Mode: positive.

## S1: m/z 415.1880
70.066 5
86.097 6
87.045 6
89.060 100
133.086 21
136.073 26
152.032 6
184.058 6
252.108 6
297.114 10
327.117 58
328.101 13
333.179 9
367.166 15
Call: By mass alone: 133.086 C6H13O3+, 89.060 C4H9O2+, 87.045 C4H7O2+, 86.097 C5H12N+. Possible markers: 133.086 (polyethylene glycol unit), 89.060 (polyethylene glycol unit). Elutes at 6.4 min.

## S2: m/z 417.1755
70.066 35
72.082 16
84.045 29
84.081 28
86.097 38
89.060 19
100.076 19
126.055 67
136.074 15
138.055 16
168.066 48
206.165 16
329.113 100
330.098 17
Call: Reads as metal adduct ion. Elutes at 6.4 min.

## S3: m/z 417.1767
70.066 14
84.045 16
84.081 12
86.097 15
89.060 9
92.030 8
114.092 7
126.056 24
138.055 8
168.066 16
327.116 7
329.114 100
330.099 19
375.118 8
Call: Reads as metal adduct ion. Elutes at 6.4 min.

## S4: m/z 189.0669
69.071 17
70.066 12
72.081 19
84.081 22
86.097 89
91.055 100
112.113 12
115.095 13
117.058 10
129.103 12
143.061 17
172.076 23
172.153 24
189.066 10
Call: Neutral losses: CH2O2 to 143.061. By mass alone: 143.061 C9H7N2+, 91.055 C7H7+, 69.071 C5H9+. Possible markers: 91.055 (benzyl or tropylium). Elutes at 6.4 min.

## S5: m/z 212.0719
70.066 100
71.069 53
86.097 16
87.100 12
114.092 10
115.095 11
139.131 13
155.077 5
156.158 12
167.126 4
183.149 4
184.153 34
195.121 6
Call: By mass alone: 70.066 C4H8N+. Possible markers: 70.066 (proline immonium). Elutes at 6.4 min.

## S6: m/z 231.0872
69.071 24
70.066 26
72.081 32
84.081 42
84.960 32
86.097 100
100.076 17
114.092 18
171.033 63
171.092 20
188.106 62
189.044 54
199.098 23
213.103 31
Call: By mass alone: 100.076 C5H10NO+, 84.081 C5H10N+, 72.081 C4H10N+, 70.066 C4H8N+. Possible markers: 84.081 (lysine or pipecolate immonium), 70.066 (proline immonium). Elutes at 6.4 min.

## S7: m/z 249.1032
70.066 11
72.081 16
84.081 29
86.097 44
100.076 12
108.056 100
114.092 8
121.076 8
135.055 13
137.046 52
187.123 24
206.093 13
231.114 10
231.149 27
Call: By mass alone: 114.092 C6H12NO+, 100.076 C5H10NO+, 86.097 C5H12N+, 84.081 C5H10N+, 72.081 C4H10N+, 70.066 C4H8N+. Possible markers: 86.097 (leucine or isoleucine immonium), 84.081 (lysine or pipecolate immonium). Elutes at 6.5 min.

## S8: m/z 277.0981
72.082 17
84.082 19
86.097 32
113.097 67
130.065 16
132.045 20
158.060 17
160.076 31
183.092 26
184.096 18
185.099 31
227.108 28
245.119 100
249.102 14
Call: By mass alone: 130.065 C9H8N+, 113.097 C7H13O+, 86.097 C5H12N+, 84.082 C5H10N+. Possible markers: 130.065 (indole methylene), 86.097 (leucine or isoleucine immonium), 84.082 (lysine or pipecolate immonium). Elutes at 6.5 min.

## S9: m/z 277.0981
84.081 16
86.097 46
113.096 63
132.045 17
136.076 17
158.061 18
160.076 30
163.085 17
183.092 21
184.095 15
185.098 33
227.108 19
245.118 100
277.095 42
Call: By mass alone: 136.076 C8H10NO+, 113.096 C7H13O+, 86.097 C5H12N+, 84.081 C5H10N+. Possible markers: 136.076 (tyrosine immonium), 86.097 (leucine or isoleucine immonium), 84.081 (lysine or pipecolate immonium). Elutes at 6.5 min.

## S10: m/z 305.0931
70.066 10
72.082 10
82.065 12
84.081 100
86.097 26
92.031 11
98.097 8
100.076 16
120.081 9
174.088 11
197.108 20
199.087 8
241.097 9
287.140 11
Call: By mass alone: 174.088 C6H12N3O3+, 120.081 C8H10N+, 100.076 C5H10NO+, 98.097 C6H12N+, 86.097 C5H12N+, 84.081 C5H10N+, 82.065 C5H8N+, 72.082 C4H10N+, 70.066 C4H8N+. Possible markers: 86.097 (leucine or isoleucine immonium), 84.081 (lysine or pipecolate immonium). Candidate ion formulas, none certain: C15H14FN2O4+ 0.29. Elutes at 6.5 min.

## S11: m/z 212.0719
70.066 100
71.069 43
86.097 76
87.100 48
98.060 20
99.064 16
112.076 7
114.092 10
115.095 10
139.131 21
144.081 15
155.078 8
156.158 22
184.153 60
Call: By mass alone: 70.066 C4H8N+. Possible markers: 70.066 (proline immonium). Elutes at 6.5 min.

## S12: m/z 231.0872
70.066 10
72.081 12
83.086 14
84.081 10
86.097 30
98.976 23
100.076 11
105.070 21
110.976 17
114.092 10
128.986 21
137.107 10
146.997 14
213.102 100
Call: By mass alone: 100.076 C5H10NO+, 84.081 C5H10N+, 83.086 C6H11+, 72.081 C4H10N+, 70.066 C4H8N+. Elutes at 6.5 min.

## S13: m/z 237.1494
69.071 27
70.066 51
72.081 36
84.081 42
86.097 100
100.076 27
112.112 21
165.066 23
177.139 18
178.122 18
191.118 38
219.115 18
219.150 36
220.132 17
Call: By mass alone: 112.112 C7H14N+, 100.076 C5H10NO+, 86.097 C5H12N+, 84.081 C5H10N+, 72.081 C4H10N+, 70.066 C4H8N+, 69.071 C5H9+. Possible markers: 86.097 (leucine or isoleucine immonium), 84.081 (lysine or pipecolate immonium), 70.066 (proline immonium). Elutes at 6.5 min.

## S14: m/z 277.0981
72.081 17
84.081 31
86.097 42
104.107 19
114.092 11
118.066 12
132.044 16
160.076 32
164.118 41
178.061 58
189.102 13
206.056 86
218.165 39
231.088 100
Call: By mass alone: 118.066 C8H8N+, 114.092 C6H12NO+, 104.107 C5H14NO+, 86.097 C5H12N+, 84.081 C5H10N+, 72.081 C4H10N+. Possible markers: 104.107 (choline), 86.097 (leucine or isoleucine immonium), 84.081 (lysine or pipecolate immonium). Elutes at 6.5 min.

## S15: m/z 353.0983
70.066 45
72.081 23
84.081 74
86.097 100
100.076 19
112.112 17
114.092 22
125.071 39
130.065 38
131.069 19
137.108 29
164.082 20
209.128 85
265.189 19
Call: By mass alone: 137.108 C8H13N2+, 130.065 C9H8N+, 125.071 C6H9N2O+, 114.092 C6H12NO+, 112.112 C7H14N+, 100.076 C5H10NO+, 86.097 C5H12N+, 84.081 C5H10N+, 72.081 C4H10N+, 70.066 C4H8N+. Possible markers: 130.065 (indole methylene), 86.097 (leucine or isoleucine immonium), 84.081 (lysine or pipecolate immonium). Candidate ion formulas, none certain: C15H17N2O8+ 0.45; C16H21N2O3S2+ 0.24. Elutes at 6.5 min.

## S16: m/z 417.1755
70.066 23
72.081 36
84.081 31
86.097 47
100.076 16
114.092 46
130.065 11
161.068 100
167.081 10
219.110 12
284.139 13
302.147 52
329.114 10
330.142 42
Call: Tentative composition C18H26N4NaO6+. Elutes at 6.5 min.
Peaks: 70.066 C4H8N+; 72.081 C4H10N+; 84.081 C5H10N+; 86.097 C5H12N+; 100.076 C5H10NO+; 114.092 C6H12NO+; 130.065 C9H8N+; 161.068 C7H10N2NaO+; 167.081 C8H11N2O2+; 219.110 C10H16N2NaO2+; 284.139 C14H19N3NaO2+; 302.147 C14H21N3NaO3+; 329.114 C17H17N2O5+; 330.142 C15H21N3NaO4+

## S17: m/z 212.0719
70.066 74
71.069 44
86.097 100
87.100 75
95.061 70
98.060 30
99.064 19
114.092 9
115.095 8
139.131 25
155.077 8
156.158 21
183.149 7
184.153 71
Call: By mass alone: 95.061 C5H7N2+, 70.066 C4H8N+. Possible markers: 70.066 (proline immonium). Elutes at 6.6 min.

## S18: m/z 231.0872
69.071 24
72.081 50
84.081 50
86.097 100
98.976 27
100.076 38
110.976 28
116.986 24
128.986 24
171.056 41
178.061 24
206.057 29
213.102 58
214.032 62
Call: By mass alone: 100.076 C5H10NO+, 84.081 C5H10N+, 72.081 C4H10N+, 69.071 C5H9+. Possible markers: 84.081 (lysine or pipecolate immonium). Elutes at 6.6 min.

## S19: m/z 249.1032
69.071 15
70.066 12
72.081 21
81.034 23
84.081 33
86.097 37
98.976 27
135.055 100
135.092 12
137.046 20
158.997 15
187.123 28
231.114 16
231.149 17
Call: By mass alone: 86.097 C5H12N+, 84.081 C5H10N+, 81.034 C5H5O+, 72.081 C4H10N+, 69.071 C5H9+. Possible markers: 86.097 (leucine or isoleucine immonium), 84.081 (lysine or pipecolate immonium). Elutes at 6.6 min.

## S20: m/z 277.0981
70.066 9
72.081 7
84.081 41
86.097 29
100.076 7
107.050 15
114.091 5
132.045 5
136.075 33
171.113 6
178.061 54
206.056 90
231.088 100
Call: By mass alone: 171.113 C8H15N2O2+, 114.091 C6H12NO+, 107.050 C7H7O+, 100.076 C5H10NO+, 86.097 C5H12N+, 84.081 C5H10N+, 72.081 C4H10N+, 70.066 C4H8N+. Possible markers: 86.097 (leucine or isoleucine immonium), 84.081 (lysine or pipecolate immonium). Elutes at 6.6 min.

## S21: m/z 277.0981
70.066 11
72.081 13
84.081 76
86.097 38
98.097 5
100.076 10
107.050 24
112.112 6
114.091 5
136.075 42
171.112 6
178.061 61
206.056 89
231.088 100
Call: By mass alone: 114.091 C6H12NO+, 112.112 C7H14N+, 107.050 C7H7O+, 100.076 C5H10NO+, 98.097 C6H12N+, 86.097 C5H12N+, 84.081 C5H10N+, 72.081 C4H10N+, 70.066 C4H8N+. Possible markers: 86.097 (leucine or isoleucine immonium), 84.081 (lysine or pipecolate immonium). Elutes at 6.6 min.

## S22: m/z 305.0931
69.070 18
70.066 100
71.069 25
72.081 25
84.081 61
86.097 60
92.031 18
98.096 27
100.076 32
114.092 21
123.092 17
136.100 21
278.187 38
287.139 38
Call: By mass alone: 123.092 C7H11N2+, 114.092 C6H12NO+, 100.076 C5H10NO+, 98.096 C6H12N+, 86.097 C5H12N+, 84.081 C5H10N+, 72.081 C4H10N+, 70.066 C4H8N+, 69.070 C5H9+. Possible markers: 86.097 (leucine or isoleucine immonium), 84.081 (lysine or pipecolate immonium), 70.066 (proline immonium). Candidate ion formulas, none certain: C15H14FN2O4+ 0.14. Elutes at 6.6 min.

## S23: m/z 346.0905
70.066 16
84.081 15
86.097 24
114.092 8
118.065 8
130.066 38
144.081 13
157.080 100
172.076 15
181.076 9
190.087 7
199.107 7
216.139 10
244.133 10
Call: By mass alone: 144.081 C10H10N+, 130.066 C9H8N+, 118.065 C8H8N+, 114.092 C6H12NO+, 86.097 C5H12N+, 84.081 C5H10N+, 70.066 C4H8N+. Possible markers: 130.066 (indole methylene), 86.097 (leucine or isoleucine immonium), 84.081 (lysine or pipecolate immonium). Elutes at 6.6 min.

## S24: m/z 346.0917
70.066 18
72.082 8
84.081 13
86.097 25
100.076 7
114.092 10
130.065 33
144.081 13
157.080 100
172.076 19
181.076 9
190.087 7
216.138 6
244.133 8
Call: By mass alone: 144.081 C10H10N+, 130.065 C9H8N+, 114.092 C6H12NO+, 100.076 C5H10NO+, 86.097 C5H12N+, 84.081 C5H10N+, 70.066 C4H8N+. Possible markers: 130.065 (indole methylene), 86.097 (leucine or isoleucine immonium), 70.066 (proline immonium). Elutes at 6.6 min.

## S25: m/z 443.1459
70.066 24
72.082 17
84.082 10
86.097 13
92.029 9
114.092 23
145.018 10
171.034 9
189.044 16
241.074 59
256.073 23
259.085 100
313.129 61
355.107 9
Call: By mass alone: 114.092 C6H12NO+, 86.097 C5H12N+. Elutes at 6.6 min.

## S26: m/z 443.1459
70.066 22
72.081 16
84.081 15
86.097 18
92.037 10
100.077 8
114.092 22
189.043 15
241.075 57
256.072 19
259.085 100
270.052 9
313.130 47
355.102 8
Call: By mass alone: 114.092 C6H12NO+, 86.097 C5H12N+, 84.081 C5H10N+, 72.081 C4H10N+, 70.066 C4H8N+. Possible markers: 86.097 (leucine or isoleucine immonium), 84.081 (lysine or pipecolate immonium), 70.066 (proline immonium). Elutes at 6.6 min.

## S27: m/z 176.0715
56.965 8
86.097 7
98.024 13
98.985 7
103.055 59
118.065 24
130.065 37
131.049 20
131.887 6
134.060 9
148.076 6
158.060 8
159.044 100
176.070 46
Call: Neutral losses: CH3NO to 131.049, CH2O2 to 130.065, C6H6 to 98.024. By mass alone: 130.065 C9H8N+, 118.065 C8H8N+, 103.055 C8H7+, 98.024 C4H4NO2+. Possible markers: 130.065 (indole methylene). Elutes at 6.6 min.

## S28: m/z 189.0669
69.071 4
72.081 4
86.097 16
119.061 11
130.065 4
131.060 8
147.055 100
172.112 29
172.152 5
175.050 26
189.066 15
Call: By mass alone: 131.060 C8H7N2+, 119.061 C7H7N2+. Elutes at 6.7 min.

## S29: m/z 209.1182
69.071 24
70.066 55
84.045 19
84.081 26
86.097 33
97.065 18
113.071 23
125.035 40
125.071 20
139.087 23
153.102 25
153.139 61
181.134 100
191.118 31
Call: By mass alone: 97.065 C6H9O+, 86.097 C5H12N+, 84.081 C5H10N+, 70.066 C4H8N+, 69.071 C5H9+. Possible markers: 86.097 (leucine or isoleucine immonium), 84.081 (lysine or pipecolate immonium), 70.066 (proline immonium). Elutes at 6.7 min.

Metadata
Source: Caenorhabditis elegans
Instrument: Q Exactive HF
Study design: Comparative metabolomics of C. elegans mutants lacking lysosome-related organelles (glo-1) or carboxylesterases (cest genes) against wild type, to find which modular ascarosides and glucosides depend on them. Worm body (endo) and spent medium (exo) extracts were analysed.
Method: MS2 acquisition: prm
Material: spent medium (exo-metabolome)
Genotype: wild type (N2)
Study: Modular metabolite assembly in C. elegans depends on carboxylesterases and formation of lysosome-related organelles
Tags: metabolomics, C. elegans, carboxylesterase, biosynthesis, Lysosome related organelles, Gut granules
